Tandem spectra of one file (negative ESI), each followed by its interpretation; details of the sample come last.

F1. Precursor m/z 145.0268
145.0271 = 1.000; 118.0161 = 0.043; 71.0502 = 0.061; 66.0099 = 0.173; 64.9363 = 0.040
C5HN6-; most likely C5H2N6 as [M-H]-. No structure assigned. tR 394 s. CE 40.

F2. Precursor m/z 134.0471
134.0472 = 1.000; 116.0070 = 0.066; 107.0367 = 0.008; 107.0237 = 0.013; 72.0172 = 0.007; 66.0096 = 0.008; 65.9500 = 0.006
The ion is C5H4N5-. tR 394 s. CE 10.

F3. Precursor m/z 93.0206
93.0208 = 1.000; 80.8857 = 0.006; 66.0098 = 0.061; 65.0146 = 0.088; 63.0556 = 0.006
C3HN4-; most likely C3H2N4 as [M-H]-. No structure assigned. tR 395 s. CE 40.

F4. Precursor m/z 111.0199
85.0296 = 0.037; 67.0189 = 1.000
C4H3N2O2-; most likely C4H4N2O2 as [M-H]-. No structure assigned. The spectrum may be mixed. tR 396 s. CE 30.

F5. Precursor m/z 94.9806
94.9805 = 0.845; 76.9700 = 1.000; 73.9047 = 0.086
Tentative composition CH3O3S-. tR 396 s. CE 40.
Peak assignments: 94.9805 CH3O3S- (precursor); 76.9700 CHO2S-
Structure candidates for CH4O3S [M-H]-, most likely first: hydroxymethanesulfinic acid, O=S(O)CO: 0.29; C=S(=O)(O)O: 0.16; something else: 0.55

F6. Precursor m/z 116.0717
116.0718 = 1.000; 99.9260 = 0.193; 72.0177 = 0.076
The ion is C5H10NO2-. A better scan would help confirm this. The spectrum may be mixed. tR 398 s. CE 30.

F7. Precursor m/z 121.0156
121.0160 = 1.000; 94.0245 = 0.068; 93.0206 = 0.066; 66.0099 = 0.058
Tentative composition C4HN4O-. tR 398 s. CE 40.

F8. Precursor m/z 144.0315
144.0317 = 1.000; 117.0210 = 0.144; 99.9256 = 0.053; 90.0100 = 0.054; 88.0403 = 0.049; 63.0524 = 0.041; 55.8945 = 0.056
Tentative composition C6H2N5-. tR 398 s. CE 40.

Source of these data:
Instrument: Thermo Orbitrap Exploris 120
Run details: run type: pooled QC; chromatography: HILIC; Premier ZHILIC column (2.1 × 100 mm, 1.7 μm); material: Colon
Title: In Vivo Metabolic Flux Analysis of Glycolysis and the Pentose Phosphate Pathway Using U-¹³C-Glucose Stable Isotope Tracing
